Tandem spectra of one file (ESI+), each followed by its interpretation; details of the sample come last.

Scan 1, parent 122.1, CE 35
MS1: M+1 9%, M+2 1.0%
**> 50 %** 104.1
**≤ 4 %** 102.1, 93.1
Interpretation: Tentative composition C8H12N+. This spectrum alone may not be enough to confirm it. Elutes at 15.7 min.

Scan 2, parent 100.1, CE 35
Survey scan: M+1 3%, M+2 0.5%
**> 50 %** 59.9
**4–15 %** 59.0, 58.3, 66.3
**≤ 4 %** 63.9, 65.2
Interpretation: Tentative composition C5H10NO+. This spectrum alone may not be enough to confirm it. Elutes at 15.7 min.

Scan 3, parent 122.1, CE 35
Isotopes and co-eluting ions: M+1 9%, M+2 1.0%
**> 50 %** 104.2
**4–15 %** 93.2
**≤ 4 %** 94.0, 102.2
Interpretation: Tentative composition C8H12N+. This spectrum alone may not be enough to confirm it. Elutes at 15.8 min.

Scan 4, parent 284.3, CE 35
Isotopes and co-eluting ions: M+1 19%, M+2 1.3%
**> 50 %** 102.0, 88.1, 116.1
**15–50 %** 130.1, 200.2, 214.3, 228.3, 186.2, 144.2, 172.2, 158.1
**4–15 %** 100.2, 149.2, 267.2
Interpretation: Tentative composition C18H38NO+. This spectrum alone may not be enough to confirm it. Elutes at 15.7 min.

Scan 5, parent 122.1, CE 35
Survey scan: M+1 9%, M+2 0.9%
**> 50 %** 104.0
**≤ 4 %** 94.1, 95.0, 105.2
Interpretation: Tentative composition C8H12N+. This spectrum alone may not be enough to confirm it. Elutes at 15.8 min.

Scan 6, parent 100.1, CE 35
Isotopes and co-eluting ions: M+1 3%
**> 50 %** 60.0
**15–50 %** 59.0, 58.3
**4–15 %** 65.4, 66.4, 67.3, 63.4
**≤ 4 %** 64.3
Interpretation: Tentative composition C5H10NO+. This spectrum alone may not be enough to confirm it. Elutes at 15.5 min.

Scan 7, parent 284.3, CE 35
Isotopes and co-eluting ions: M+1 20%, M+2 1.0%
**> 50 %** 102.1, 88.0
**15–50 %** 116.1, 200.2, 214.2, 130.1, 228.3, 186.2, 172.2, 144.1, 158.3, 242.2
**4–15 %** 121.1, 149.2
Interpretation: Tentative composition C18H38NO+. This spectrum alone may not be enough to confirm it. Elutes at 15.7 min.

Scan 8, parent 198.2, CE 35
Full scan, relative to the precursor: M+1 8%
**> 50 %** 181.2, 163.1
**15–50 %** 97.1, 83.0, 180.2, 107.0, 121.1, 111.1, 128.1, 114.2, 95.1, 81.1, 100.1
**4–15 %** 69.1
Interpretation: Tentative composition C12H24NO+. This spectrum alone may not be enough to confirm it. Elutes at 15.5 min.

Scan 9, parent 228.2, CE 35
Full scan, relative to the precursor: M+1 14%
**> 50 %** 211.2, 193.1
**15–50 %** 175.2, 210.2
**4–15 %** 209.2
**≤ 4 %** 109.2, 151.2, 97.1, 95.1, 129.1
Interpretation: Tentative composition C13H26NO2+. This spectrum alone may not be enough to confirm it. Elutes at 15.5 min.

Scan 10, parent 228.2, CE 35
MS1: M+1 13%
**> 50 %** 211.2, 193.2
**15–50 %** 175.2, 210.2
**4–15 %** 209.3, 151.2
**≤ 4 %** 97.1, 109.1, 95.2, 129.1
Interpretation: Tentative composition C13H26NO2+. This spectrum alone may not be enough to confirm it. Elutes at 15.5 min.

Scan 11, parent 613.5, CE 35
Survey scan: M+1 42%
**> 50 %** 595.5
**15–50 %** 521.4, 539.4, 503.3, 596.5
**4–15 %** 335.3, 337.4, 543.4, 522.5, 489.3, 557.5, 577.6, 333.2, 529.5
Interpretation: Tentative composition C39H65O5+. This spectrum alone may not be enough to confirm it. Elutes at 15.9 min.

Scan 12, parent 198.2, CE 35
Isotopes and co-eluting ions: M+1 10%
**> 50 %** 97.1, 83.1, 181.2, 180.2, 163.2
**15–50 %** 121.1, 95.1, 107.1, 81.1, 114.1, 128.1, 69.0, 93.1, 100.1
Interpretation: Tentative composition C12H24NO+. This spectrum alone may not be enough to confirm it. Elutes at 15.6 min.

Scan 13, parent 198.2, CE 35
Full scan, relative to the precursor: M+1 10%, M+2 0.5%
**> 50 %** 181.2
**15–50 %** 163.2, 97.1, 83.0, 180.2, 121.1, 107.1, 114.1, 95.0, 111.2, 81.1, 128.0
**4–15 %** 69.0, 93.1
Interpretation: Tentative composition C12H24NO+. This spectrum alone may not be enough to confirm it. Elutes at 15.5 min.

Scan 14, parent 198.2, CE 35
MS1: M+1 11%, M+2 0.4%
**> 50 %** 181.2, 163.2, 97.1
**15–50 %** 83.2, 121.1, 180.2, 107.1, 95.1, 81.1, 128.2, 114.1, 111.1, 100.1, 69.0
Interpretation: Tentative composition C12H24NO+. This spectrum alone may not be enough to confirm it. Elutes at 15.5 min.

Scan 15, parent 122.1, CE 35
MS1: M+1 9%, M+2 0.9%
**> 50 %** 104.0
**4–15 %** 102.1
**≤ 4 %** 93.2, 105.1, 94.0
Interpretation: Tentative composition C8H12N+. This spectrum alone may not be enough to confirm it. Elutes at 15.6 min.

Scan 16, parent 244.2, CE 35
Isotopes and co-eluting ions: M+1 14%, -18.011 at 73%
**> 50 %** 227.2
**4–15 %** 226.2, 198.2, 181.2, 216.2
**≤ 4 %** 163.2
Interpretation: Tentative composition C13H26NO3+. This spectrum alone may not be enough to confirm it. Estimated probability 0.77. Elutes at 15.5 min.

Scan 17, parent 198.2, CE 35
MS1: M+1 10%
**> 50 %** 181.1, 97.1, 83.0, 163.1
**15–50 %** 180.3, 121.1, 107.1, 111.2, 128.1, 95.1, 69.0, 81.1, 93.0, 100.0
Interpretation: Tentative composition C12H24NO+. This spectrum alone may not be enough to confirm it. Elutes at 15.5 min.

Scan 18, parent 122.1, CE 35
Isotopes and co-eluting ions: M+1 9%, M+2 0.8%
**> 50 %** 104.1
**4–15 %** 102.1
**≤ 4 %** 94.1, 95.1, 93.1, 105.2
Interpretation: Tentative composition C8H12N+. This spectrum alone may not be enough to confirm it. Elutes at 15.5 min.

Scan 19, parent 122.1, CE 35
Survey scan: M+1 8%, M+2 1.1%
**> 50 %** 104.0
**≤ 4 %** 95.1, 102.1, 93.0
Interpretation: Tentative composition C8H12N+. This spectrum alone may not be enough to confirm it. Elutes at 15.7 min.

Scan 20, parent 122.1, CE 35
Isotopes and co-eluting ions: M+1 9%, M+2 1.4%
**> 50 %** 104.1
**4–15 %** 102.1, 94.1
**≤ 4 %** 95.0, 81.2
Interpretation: Tentative composition C8H12N+. This spectrum alone may not be enough to confirm it. Elutes at 15.7 min.

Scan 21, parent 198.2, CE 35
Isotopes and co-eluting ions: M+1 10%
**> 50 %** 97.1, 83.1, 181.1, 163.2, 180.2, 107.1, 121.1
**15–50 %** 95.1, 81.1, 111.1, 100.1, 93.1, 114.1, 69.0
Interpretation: Tentative composition C12H24NO+. This spectrum alone may not be enough to confirm it. Elutes at 15.5 min.

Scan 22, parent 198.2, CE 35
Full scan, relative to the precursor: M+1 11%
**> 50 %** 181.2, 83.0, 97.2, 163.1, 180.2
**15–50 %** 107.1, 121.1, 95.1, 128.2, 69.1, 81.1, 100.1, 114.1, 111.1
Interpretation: Tentative composition C12H24NO+. This spectrum alone may not be enough to confirm it. Elutes at 15.5 min.

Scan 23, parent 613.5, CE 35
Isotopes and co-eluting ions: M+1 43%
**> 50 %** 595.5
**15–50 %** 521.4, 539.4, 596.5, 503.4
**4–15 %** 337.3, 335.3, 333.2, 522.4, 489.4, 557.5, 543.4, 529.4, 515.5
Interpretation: Tentative composition C39H65O5+. This spectrum alone may not be enough to confirm it. Elutes at 15.9 min.

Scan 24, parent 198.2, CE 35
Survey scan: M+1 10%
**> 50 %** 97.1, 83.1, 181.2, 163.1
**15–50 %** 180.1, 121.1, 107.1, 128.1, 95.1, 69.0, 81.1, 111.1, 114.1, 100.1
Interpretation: Tentative composition C12H24NO+. This spectrum alone may not be enough to confirm it. Elutes at 15.6 min.

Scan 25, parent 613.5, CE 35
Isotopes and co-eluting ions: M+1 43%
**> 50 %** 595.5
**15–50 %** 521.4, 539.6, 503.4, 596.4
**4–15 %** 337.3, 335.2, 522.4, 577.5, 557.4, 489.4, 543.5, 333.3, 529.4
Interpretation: Tentative composition C39H65O5+. This spectrum alone may not be enough to confirm it. Elutes at 15.9 min.

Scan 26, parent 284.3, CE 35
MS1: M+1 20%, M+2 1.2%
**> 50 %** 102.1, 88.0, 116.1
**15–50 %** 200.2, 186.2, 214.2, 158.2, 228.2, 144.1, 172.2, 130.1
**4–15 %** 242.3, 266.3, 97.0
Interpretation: Tentative composition C18H38NO+. This spectrum alone may not be enough to confirm it. Elutes at 15.6 min.

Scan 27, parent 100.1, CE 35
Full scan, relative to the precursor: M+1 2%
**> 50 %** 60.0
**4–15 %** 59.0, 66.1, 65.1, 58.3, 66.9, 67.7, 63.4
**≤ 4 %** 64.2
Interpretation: Tentative composition C5H10NO+. This spectrum alone may not be enough to confirm it. Elutes at 15.5 min.

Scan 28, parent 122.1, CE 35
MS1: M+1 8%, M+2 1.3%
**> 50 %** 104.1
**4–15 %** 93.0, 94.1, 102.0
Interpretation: Tentative composition C8H12N+. This spectrum alone may not be enough to confirm it. Elutes at 15.8 min.

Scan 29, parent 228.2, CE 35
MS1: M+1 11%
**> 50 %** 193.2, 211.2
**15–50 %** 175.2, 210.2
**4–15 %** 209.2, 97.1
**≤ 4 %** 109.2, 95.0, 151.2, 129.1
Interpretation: Tentative composition C13H26NO2+. This spectrum alone may not be enough to confirm it. Elutes at 15.5 min.

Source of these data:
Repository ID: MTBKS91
